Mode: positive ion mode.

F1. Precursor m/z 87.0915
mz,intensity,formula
51.4774,58,
54.6652,62,
70.0651,386,C4H8N+ (NH3 lost)
80.5794,72,
84.7392,52,
87.0916,999,precursor
Likely formula C4H10N2 ([M+H]+, ion C4H11N2+). This scan alone may not settle the call. RT 15.5 min.
Chance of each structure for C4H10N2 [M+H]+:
2-methylcyclopropane-1,1-diamine, CC1CC1(N)N: 0.18
but-3-ene-2,2-diamine, C=CC(C)(N)N: 0.05
pyrrolidin-3-amine, NC1CCNC1: 0.04
something else: 0.73

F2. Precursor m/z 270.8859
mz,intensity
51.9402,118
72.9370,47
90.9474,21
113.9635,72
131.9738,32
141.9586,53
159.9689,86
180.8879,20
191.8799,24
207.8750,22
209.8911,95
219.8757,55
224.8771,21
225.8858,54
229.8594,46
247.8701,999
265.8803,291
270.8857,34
Likely inorganic or metal-containing ion. RT 18.0 min.

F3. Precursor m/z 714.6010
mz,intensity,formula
71.0854,50,C5H11+
81.0698,112,C6H9+
95.0855,98,C7H11+
97.1010,48,C7H13+
105.0698,97,C8H9+
107.0856,54,C8H11+
121.1004,60,C9H13+
133.1008,55,C10H13+
145.1009,77,C11H13+
147.1169,57,C11H15+
159.1166,182,C12H15+
161.1324,90,C12H17+
173.1324,82,C13H17+
177.1272,47,C12H17O+
199.1474,70,C15H19+
213.1633,50,C16H21+
241.1943,100,C18H25+
277.2163,87,C18H29O2+
295.2277,158,
367.3348,999,C27H43+
385.3455,277,C27H45O+
678.5499,78,
Likely formula C45H76O5 ([M+NH4]+, ion C45H80NO5+). Class: Steroids and steroid derivatives. RT 17.3 min.

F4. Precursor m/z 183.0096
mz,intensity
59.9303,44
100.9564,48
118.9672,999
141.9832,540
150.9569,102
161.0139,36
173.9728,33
Likely inorganic or metal-containing ion. RT 16.0 min.

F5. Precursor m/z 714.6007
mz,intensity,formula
81.0698,94,C6H9+
95.0853,96,C7H11+
97.1012,78,C7H13+
105.0698,117,C8H9+
109.1011,71,C8H13+
113.0961,52,C7H13O+
121.1010,91,C9H13+
123.1165,67,C9H15+
131.0851,53,C10H11+
133.1010,95,C10H13+
147.1169,98,C11H15+
149.1321,55,C11H17+
159.1164,269,C12H15+
161.1318,59,C12H17+
173.1322,92,C13H17+
201.1637,82,C15H21+
213.1634,80,C16H21+
255.2097,85,C19H27+
277.2155,110,C18H29O2+
295.2282,167,C21H29N+•
367.3350,999,C27H43+
385.3456,352,C27H45O+
Likely formula C45H76O5 ([M+NH4]+, ion C45H80NO5+). Class: Steroids and steroid derivatives. RT 16.8 min.

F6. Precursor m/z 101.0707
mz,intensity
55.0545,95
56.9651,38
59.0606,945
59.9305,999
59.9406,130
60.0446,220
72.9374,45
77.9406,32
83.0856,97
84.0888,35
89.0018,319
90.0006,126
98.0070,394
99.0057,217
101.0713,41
Likely formula C4H8N2O ([M+H]+, ion C4H9N2O+). Some main peaks are unassigned, so the spectrum may be mixed. RT 18.0 min.

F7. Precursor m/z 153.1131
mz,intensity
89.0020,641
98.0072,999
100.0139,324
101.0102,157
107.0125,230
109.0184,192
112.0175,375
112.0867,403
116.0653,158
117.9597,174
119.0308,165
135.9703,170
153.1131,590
Ion formula C7H13N4+; adduct and structure open. This ion alone may not settle the call. Some main peaks are unassigned, so the spectrum may be mixed. RT 17.3 min.

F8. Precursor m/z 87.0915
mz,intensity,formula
51.5130,38,
52.6683,42,
54.6802,42,
70.0652,362,C4H8N+ (NH3 lost)
79.0749,47,
84.2866,60,
84.8150,49,
87.0916,999,precursor
Likely formula C4H10N2 ([M+H]+, ion C4H11N2+). RT 16.6 min.

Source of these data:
Organism or sample type: Homo sapiens
Method: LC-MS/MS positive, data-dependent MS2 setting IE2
Material: saliva
Project: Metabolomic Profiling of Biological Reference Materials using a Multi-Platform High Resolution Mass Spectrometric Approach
